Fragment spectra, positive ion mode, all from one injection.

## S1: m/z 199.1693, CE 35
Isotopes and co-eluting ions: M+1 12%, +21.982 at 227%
strong (>30%): 69.070 [C5H9+ (loss of C7H14O2)] 111.117 [C8H15+ (loss of C4H8O2)]
medium (5-30%): 55.055 [C4H7+ (loss of C8H16O2)] 83.086 [C6H11+ (loss of C6H12O2)] 74.097 174.985
weak (<5%): 168.975 57.070 [C4H9+ (loss of C8H14O2)] 71.049 184.970 79.055 90.098 81.070 67.055 71.086 149.880 93.070 125.096 123.124 184.834 164.023
Assignment: C12H23O2+; most likely C12H22O2 as [M+H]+. No structure assigned. (p = 0.87). Observed at 3.8 min.

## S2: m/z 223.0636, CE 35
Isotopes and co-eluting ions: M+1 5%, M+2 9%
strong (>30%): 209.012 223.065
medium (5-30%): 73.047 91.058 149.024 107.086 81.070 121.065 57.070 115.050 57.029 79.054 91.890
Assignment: Fragments with one fitting formula: 121.065 C8H9O+, 107.086 C8H11+, 81.070 C6H9+, 57.070 C4H9+. No formula scored well. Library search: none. Observed at 3.8 min.

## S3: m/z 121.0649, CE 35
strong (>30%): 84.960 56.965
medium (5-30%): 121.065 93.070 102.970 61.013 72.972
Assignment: Best ion formula, uncertain: C8H9O+. The call may need more than this one scan. Much of the strong signal is not assigned to this ion. The spectrum may be mixed. Observed at 3.8 min.

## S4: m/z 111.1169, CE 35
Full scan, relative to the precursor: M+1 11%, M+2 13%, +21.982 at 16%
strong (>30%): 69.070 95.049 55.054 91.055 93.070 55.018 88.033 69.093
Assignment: Composition C8H15+; not identified further. Observed at 3.8 min.

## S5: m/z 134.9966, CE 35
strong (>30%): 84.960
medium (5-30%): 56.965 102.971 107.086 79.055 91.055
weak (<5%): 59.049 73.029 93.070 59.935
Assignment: Likely inorganic or metal-containing ion. (p = 0.80) The spectrum may be mixed. Observed at 3.8 min.

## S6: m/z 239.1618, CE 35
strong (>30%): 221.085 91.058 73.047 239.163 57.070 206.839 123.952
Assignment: Likely siloxane background ion. (p = 0.95) The spectrum may be mixed. Observed at 3.8 min.

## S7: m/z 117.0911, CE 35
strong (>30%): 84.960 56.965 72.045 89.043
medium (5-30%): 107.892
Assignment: C6H13O2+; most likely C6H12O2 as [M+H]+. No structure assigned. Much of the strong signal is not assigned to this ion. The spectrum may be mixed. Observed at 3.9 min.

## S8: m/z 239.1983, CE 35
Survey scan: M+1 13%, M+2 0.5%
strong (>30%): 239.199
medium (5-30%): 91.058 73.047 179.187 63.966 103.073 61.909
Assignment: Likely siloxane background ion. This scan alone may not settle the call. (p = 0.93). Observed at 3.9 min.

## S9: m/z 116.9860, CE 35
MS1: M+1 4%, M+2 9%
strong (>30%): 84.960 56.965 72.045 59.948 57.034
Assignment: Likely inorganic or metal-containing ion. (p = 0.80). Observed at 3.9 min.

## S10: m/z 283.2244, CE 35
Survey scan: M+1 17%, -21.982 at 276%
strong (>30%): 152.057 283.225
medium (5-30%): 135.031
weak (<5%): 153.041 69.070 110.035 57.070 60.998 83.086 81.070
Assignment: Composition C15H32NaO3+; not identified further. This ion alone may not settle the call. Much of the strong signal is not assigned to this ion. Observed at 3.9 min.

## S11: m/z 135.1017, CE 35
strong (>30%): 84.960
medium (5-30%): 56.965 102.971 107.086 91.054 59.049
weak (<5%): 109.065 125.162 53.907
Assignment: Best ion formula, uncertain: C6H15O3+. Much of the strong signal is not assigned to this ion. The spectrum may be mixed. Observed at 3.9 min.

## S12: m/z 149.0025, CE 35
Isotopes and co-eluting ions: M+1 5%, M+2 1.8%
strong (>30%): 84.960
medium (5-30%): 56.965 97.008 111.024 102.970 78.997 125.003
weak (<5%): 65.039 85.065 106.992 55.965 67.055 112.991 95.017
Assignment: Probably not a sample metabolite as such: calcium adduct ion, CaC5H5N2O+. (p = 0.70). Observed at 3.9 min.

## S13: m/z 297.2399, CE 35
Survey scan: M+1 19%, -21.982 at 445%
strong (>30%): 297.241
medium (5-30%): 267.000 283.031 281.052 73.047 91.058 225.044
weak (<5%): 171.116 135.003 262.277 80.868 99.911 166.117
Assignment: Composition C16H34NaO3+; not identified further. This ion alone may not settle the call. Observed at 3.9 min.

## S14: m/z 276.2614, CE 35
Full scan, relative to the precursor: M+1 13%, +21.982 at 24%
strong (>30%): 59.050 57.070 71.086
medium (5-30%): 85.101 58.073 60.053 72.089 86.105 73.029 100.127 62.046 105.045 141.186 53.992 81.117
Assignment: C16H35O3+; most likely C16H34O3 as [M+H]+. No structure assigned. What was isolated is the M+1 isotope of that ion. (p = 0.92). Observed at 3.9 min.

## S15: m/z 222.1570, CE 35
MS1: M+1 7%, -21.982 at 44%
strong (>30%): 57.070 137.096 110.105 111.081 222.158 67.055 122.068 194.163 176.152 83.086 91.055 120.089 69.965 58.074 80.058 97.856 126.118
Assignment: Composition C14H21O2+; not identified further. What was isolated is the M+1 isotope of that ion. Observed at 3.9 min.

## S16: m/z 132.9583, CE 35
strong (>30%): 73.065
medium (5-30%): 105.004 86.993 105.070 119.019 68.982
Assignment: No formula scored well. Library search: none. The spectrum may be mixed. Observed at 3.9 min.

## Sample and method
Species: Vibrio cholerae
Instrument: Thermo Fusion Orbitrap
Material: bacterial cells
Strain: N16961 background
Method: rp pos
Sample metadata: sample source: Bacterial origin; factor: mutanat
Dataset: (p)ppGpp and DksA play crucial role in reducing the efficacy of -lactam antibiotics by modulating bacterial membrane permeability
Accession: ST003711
